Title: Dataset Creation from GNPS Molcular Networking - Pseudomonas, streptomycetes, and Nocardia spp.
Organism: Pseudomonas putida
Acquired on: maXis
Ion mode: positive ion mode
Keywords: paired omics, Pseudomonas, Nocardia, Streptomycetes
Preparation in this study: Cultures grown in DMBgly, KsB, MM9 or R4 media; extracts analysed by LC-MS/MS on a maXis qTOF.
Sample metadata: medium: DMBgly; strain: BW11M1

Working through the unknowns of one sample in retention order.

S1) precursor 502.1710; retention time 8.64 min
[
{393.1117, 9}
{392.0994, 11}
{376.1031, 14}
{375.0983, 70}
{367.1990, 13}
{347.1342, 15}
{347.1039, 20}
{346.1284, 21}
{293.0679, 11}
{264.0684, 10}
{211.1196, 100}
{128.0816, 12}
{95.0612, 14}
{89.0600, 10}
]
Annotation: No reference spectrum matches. Formula: undetermined. By mass alone: 128.0816 C5H10N3O+, 89.0600 C4H9O2+.

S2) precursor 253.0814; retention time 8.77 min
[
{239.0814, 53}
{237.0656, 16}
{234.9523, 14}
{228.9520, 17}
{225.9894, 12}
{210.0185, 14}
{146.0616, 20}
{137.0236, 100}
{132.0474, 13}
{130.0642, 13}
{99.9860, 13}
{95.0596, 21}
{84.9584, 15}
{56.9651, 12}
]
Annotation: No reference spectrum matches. Formula: undetermined.

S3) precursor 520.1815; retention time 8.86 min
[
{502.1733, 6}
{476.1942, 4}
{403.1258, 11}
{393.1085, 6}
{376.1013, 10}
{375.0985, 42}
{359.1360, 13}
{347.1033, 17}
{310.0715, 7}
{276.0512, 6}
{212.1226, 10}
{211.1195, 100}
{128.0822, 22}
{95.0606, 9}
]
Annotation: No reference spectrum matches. Candidate ion formulas, none certain: C26H26N5O7+, score 0.52. If right, neutral C26H25N5O7, [M+H]+. Assuming C26H26N5O7+: peaks explained: 502.1733 C26H24N5O6+, 476.1942 C25H26N5O5+, 403.1258 C18H19N4O7+, 393.1085 C21H17N2O6+, 375.0985 C21H15N2O5+, 359.1360 C17H19N4O5+, 347.1033 C20H15N2O4+, 310.0715 C17H12NO5+, 211.1195 C9H15N4O2+, 128.0822 C5H10N3O+, 95.0606 C5H7N2+.

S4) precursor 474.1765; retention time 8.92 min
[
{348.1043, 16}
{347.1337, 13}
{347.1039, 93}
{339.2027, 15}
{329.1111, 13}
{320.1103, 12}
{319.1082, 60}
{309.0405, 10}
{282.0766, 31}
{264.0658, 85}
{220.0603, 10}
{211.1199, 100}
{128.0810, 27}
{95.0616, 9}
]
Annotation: Best ion formula, uncertain: C25H24N5O5+. Estimated probability 0.76.
Assigned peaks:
- 211.1199: C9H15N4O2+
- 220.0603: C11H10NO4+
- 264.0658: C16H10NO3+
- 282.0766: C16H12NO4+ (loss of C9H12N4O)
- 319.1082: C19H15N2O3+ (loss of C6H9N3O2)
- 347.1039: C20H15N2O4+ (loss of C5H9N3O)

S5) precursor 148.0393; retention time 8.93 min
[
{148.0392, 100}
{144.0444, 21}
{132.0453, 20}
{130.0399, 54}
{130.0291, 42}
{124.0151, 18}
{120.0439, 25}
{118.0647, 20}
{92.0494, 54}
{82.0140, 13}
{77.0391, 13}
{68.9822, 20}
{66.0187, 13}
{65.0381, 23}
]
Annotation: Likely formula C8H5NO2 ([M+H]+, ion C8H6NO2+).

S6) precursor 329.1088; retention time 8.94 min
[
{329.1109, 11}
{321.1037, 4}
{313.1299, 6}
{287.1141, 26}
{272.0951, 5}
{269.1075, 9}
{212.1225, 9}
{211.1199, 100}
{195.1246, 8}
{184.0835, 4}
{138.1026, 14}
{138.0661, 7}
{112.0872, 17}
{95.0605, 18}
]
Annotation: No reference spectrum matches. Formula: undetermined. By mass alone: 138.1026 C7H12N3+, 138.0661 C6H8N3O+, 112.0872 C5H10N3+, 95.0605 C5H7N2+.

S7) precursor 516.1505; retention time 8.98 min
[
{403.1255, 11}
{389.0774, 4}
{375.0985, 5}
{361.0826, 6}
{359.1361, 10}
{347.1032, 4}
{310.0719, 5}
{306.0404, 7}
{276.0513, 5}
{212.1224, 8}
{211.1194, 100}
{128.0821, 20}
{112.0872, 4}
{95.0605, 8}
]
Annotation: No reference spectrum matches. Candidate ion formulas, none certain: C26H22N5O7+, score 0.17. By mass alone: 128.0821 C5H10N3O+, 95.0605 C5H7N2+.

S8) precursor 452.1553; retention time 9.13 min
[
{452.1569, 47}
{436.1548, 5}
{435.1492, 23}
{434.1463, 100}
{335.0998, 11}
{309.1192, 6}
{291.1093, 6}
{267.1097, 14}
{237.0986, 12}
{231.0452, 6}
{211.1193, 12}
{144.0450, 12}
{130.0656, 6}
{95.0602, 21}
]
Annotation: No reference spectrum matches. Candidate ion formulas, none certain: C22H22N5O6+, score 0.80. If right, neutral C22H21N5O6, [M+H]+. Assuming C22H22N5O6+: fragments: 434.1463 C22H20N5O5+, 335.0998 C14H15N4O6+, 309.1192 C13H17N4O5+, 291.1093 C13H15N4O4+, 267.1097 C11H15N4O4+, 237.0986 C10H13N4O3+, 211.1193 C9H15N4O2+, 144.0450 C9H6NO+, 130.0656 C9H8N+, 95.0602 C5H7N2+. Losses from the precursor: H2O to 434.1463.
